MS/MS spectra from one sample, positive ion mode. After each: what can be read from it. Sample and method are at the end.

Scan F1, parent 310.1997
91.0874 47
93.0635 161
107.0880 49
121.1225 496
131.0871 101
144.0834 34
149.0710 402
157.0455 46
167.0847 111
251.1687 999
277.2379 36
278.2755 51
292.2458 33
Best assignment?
Ion formula probably C15H29NNaO4+. Another ion of the same compound would help confirm this. Some main peaks are unassigned, so the spectrum may be mixed. Observed at 10.4 min.

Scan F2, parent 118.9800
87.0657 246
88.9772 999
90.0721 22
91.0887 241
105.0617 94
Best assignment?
Reads as inorganic or metal-containing ion. This scan alone may not settle the call. Observed at 11.7 min.

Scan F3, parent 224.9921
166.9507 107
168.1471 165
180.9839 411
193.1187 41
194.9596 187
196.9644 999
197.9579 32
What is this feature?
Reads as inorganic or metal-containing ion. Observed at 12.6 min.

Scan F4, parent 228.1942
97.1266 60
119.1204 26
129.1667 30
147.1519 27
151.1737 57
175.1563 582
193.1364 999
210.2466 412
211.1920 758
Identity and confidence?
Ion formula probably C13H26NO2+. This scan alone may not settle the call. Some main peaks are unassigned, so the spectrum may be mixed. Observed at 11.1 min.

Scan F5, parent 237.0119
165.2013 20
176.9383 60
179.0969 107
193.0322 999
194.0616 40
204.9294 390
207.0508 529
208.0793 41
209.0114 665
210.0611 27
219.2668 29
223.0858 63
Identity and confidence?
Reads as inorganic or metal-containing ion. This scan alone may not settle the call. Observed at 12.1 min.

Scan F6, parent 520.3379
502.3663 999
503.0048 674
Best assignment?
Ion formula probably C26H51NO7P+. This scan alone may not settle the call. Some main peaks are unassigned, so the spectrum may be mixed. Observed at 12.2 min.

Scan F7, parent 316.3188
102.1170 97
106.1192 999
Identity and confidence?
Ion formula probably C19H42NO2+. This scan alone may not settle the call. Some main peaks are unassigned, so the spectrum may be mixed. Observed at 11.2 min.

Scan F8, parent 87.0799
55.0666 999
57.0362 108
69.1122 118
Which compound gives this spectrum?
Ion formula probably C5H11O+. This scan alone may not settle the call. Some main peaks are unassigned, so the spectrum may be mixed. Observed at 12.1 min.

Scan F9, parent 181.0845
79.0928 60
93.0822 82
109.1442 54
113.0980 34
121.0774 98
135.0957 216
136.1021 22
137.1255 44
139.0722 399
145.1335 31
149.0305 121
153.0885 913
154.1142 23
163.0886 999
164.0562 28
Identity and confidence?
Ion formula probably C10H13O3+. This scan alone may not settle the call. Some main peaks are unassigned, so the spectrum may be mixed. Observed at 11.1 min.

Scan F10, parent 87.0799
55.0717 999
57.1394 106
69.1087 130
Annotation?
Ion formula probably C5H11O+. This scan alone may not settle the call. Some main peaks are unassigned, so the spectrum may be mixed. Observed at 11.9 min.

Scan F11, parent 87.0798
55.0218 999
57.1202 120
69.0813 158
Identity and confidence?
The ion is C5H11O+. This scan alone may not settle the call. Some main peaks are unassigned, so the spectrum may be mixed. Observed at 13.2 min.

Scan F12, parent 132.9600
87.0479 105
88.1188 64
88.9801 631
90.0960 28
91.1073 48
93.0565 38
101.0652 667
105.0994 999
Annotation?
Reads as inorganic or metal-containing ion. This scan alone may not settle the call. Observed at 10.8 min.

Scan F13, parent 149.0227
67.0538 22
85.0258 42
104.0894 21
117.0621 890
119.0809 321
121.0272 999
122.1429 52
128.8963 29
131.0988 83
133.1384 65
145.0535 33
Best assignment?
Ion formula probably C8H5O3+. Possibly formed in the source. Some main peaks are unassigned, so the spectrum may be mixed. Observed at 11.9 min.

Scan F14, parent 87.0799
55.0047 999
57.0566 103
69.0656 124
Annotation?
The ion is C5H11O+. This scan alone may not settle the call. Some main peaks are unassigned, so the spectrum may be mixed. Observed at 12.0 min.

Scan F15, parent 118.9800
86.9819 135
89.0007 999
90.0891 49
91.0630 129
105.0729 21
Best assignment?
Reads as inorganic or metal-containing ion. This scan alone may not settle the call. Observed at 9.7 min.

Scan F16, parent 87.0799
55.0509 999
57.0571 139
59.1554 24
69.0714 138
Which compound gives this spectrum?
The ion is C5H11O+. This scan alone may not settle the call. Some main peaks are unassigned, so the spectrum may be mixed. Observed at 12.0 min.

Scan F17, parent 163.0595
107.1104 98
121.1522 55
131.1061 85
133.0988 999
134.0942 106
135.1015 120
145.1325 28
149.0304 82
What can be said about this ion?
Ion formula probably C6H11O5+. This scan alone may not settle the call. Some main peaks are unassigned, so the spectrum may be mixed. Observed at 10.5 min.

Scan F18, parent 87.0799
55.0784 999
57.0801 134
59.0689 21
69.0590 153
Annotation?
Ion formula probably C5H11O+. This scan alone may not settle the call. Some main peaks are unassigned, so the spectrum may be mixed. Observed at 11.9 min.

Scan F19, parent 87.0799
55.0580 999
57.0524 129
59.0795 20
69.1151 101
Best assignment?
The ion is C5H11O+. This scan alone may not settle the call. Some main peaks are unassigned, so the spectrum may be mixed. Observed at 12.2 min.

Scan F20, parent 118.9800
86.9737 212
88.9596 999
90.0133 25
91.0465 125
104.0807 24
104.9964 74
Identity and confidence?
Reads as inorganic or metal-containing ion. This scan alone may not settle the call. Observed at 12.6 min.

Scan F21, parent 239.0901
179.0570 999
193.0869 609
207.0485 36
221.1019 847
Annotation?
Ion formula probably C12H15O5+. This scan alone may not settle the call. Some main peaks are unassigned, so the spectrum may be mixed. Observed at 10.5 min.

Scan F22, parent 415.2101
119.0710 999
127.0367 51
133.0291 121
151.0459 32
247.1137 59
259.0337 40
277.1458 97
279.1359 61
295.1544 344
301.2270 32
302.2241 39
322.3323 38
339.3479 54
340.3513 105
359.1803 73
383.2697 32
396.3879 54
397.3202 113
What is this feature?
Ion formula probably C24H31O6+. This scan alone may not settle the call. Observed at 11.6 min.
Peaks: 295.1544: C16H23O5+; 279.1359: C19H19O2+; 277.1458: C16H21O4+; 133.0291: C8H5O2+; 119.0710: C5H11O3+

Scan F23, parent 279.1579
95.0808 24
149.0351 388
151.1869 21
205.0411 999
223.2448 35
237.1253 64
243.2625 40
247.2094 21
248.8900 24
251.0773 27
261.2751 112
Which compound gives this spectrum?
Ion formula probably C16H23O4+. This scan alone may not settle the call. Some main peaks are unassigned, so the spectrum may be mixed. Observed at 11.9 min.

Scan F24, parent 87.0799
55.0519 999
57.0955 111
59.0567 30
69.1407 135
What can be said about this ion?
The ion is C5H11O+. This scan alone may not settle the call. Some main peaks are unassigned, so the spectrum may be mixed. Observed at 13.3 min.

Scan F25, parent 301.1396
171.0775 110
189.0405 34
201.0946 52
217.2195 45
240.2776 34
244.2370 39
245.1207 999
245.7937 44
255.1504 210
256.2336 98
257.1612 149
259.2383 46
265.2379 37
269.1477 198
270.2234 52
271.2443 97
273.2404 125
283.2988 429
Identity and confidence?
The ion is C16H22NaO4+. Another ion of the same compound would help confirm this. Some main peaks are unassigned, so the spectrum may be mixed. Observed at 12.0 min.

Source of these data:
Organism or sample type: Homo sapiens
Mass spectrometer: LTQ Orbitrap Velos (Thermo Scientific)
Preparation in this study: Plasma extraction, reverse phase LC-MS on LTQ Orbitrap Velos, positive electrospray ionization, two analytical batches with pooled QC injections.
Material: maternal plasma
Dataset: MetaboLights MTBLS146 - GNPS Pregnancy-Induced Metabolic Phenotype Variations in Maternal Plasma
Keywords: Homo sapiens
Accession: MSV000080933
